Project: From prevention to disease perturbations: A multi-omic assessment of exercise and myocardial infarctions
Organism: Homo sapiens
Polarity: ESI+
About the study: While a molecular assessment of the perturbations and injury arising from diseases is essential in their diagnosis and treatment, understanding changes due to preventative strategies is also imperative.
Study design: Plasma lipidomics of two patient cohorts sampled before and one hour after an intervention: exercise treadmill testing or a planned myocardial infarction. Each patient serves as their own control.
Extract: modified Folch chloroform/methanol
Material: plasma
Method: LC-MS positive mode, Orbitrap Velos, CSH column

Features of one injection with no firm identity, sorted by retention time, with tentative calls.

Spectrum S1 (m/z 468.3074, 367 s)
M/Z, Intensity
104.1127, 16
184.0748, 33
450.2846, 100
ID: The ion is C22H47NO7P+. Much of the strong signal is not assigned to this ion.

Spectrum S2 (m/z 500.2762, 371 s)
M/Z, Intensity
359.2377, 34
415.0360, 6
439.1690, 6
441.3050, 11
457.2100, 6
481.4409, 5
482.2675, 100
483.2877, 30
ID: Tentative composition C28H34N7O2+. Estimated probability 0.61.
Peaks:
- 482.2675 = C28H32N7O+ loss of H2O
Structure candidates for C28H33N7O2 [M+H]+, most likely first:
- 0.40 C=CCn1c(=O)c2cnc(Nc3ccc4c(c3)C(C)NCC4(C)C)nc2n1-c1cccc(C(C)(C)O)n1
- 0.60 something else

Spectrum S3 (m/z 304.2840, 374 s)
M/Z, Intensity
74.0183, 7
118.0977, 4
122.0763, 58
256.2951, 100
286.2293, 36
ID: Tentative composition C17H38NO3+. This scan alone may not settle the call. Much of the strong signal is not assigned to this ion.

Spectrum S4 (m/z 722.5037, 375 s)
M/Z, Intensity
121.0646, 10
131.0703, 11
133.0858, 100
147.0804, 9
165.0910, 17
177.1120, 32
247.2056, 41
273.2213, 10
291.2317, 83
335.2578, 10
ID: [M+NH4]+ of C37H68O12; a weak lead is CCCCCCCCCc1ccc(OCCOCCOCCOCCOCCOCCOCCOCCOCCOCCOCCO)cc1 or something close to it. Estimated probability 0.53.
Peaks:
- 121.0646 = C8H9O+
- 131.0703 = C6H11O3+
- 133.0858 = C6H13O3+
- 147.0804 = C10H11O+
- 165.0910 = C10H13O2+
- 177.1120 = C8H17O4+
- 247.2056 = C17H27O+
- 273.2213 = C19H29O+
- 291.2317 = C19H31O2+
- 335.2578 = C21H35O3+
Structure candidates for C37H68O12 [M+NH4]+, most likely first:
- 0.39 CCCCCCCCCc1ccc(OCCOCCOCCOCCOCCOCCOCCOCCOCCOCCOCCO)cc1
- 0.05 CCCCCCC(C)(C)c1ccc(OCCOCCOCCOCCOCCOCCOCCOCCOCCOCCOCCO)cc1
- 0.05 CCC(C)CCC(CC)c1ccc(OCCOCCOCCOCCOCCOCCOCCOCCOCCOCCOCCO)cc1
- 0.04 CCCCCC(C)(CC)c1ccc(OCCOCCOCCOCCOCCOCCOCCOCCOCCOCCOCCO)cc1
- 0.47 something else

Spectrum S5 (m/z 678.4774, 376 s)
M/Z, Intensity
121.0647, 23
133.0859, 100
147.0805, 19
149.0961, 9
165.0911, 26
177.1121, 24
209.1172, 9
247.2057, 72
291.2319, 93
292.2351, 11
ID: [M+NH4]+ of C35H64O11; a weak lead is CCCCCCCCCc1ccc(OCCOCCOCCOCCOCCOCCOCCOCCOCCOCCO)cc1 or something close to it. Estimated probability 0.53.
Peaks:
- 121.0647 = C8H9O+
- 133.0859 = C6H13O3+
- 147.0805 = C10H11O+
- 149.0961 = C10H13O+
- 165.0911 = C10H13O2+
- 177.1121 = C8H17O4+
- 209.1172 = C12H17O3+
- 247.2057 = C17H27O+
- 291.2319 = C19H31O2+
Structure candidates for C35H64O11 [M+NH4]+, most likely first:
- 0.34 CCCCCCCCCc1ccc(OCCOCCOCCOCCOCCOCCOCCOCCOCCOCCO)cc1
- 0.06 CC(C)CC(C)CC(C)c1ccc(OCCOCCOCCOCCOCCOCCOCCOCCOCCOCCO)cc1
- 0.06 CCC(C)CCC(CC)c1ccc(OCCOCCOCCOCCOCCOCCOCCOCCOCCOCCO)cc1
- 0.04 CCCCCCC(C)(C)c1ccc(OCCOCCOCCOCCOCCOCCOCCOCCOCCOCCO)cc1
- 0.03 CC(C)CCCCCCc1ccc(OCCOCCOCCOCCOCCOCCOCCOCCOCCOCCO)cc1
- 0.47 something else

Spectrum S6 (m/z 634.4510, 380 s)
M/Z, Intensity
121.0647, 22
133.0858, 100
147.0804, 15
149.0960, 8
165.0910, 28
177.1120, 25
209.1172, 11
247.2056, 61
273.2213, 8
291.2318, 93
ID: Tentatively Nonoxynol-9, CCCCCCCCCc1ccc(OCCOCCOCCOCCOCCOCCOCCOCCOCCO)cc1 (C33H60O10, [M+NH4]+). Estimated probability 0.53.
Peaks:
- 121.0647 = C8H9O+
- 133.0858 = C6H13O3+
- 147.0804 = C10H11O+
- 149.0960 = C10H13O+
- 165.0910 = C10H13O2+
- 177.1120 = C8H17O4+
- 209.1172 = C12H17O3+
- 247.2056 = C17H27O+
- 273.2213 = C19H29O+
- 291.2318 = C19H31O2+
Structure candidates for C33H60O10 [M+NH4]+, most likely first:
- 0.53 Nonoxynol-9, CCCCCCCCCc1ccc(OCCOCCOCCOCCOCCOCCOCCOCCOCCO)cc1
- 0.07 CCC(C)CCC(CC)c1ccc(OCCOCCOCCOCCOCCOCCOCCOCCOCCO)cc1
- 0.06 CCC(C)CC(C)(CC)c1ccc(OCCOCCOCCOCCOCCOCCOCCOCCOCCO)cc1
- 0.05 CCCCCCC(C)(C)c1ccc(OCCOCCOCCOCCOCCOCCOCCOCCOCCO)cc1
- 0.29 something else

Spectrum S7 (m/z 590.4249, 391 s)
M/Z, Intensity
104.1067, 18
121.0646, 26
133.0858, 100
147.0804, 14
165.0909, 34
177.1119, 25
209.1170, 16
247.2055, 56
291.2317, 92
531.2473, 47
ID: [M+NH4]+ of C31H56O9; a weak lead is CCCCCCCCCc1ccc(OCCOCCOCCOCCOCCOCCOCCOCCO)cc1 or something close to it. Estimated probability 0.52.
Peaks:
- 121.0646 = C8H9O+
- 147.0804 = C10H11O+
- 165.0909 = C10H13O2+
- 209.1170 = C12H17O3+
- 247.2055 = C17H27O+
- 291.2317 = C19H31O2+
Structure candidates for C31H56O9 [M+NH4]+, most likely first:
- 0.40 CCCCCCCCCc1ccc(OCCOCCOCCOCCOCCOCCOCCOCCO)cc1
- 0.08 CCCCCCC(C)(C)c1ccc(OCCOCCOCCOCCOCCOCCOCCOCCO)cc1
- 0.04 CCCCC(CCCC)c1ccc(OCCOCCOCCOCCOCCOCCOCCOCCO)cc1
- 0.04 CCC(C)CCC(CC)c1ccc(OCCOCCOCCOCCOCCOCCOCCOCCO)cc1
- 0.44 something else

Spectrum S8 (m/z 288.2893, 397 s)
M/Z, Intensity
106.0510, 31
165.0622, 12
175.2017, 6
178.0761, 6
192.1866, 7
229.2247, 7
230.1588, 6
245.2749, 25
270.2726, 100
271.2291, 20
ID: Tentative composition C17H38NO2+. This scan alone may not settle the call.
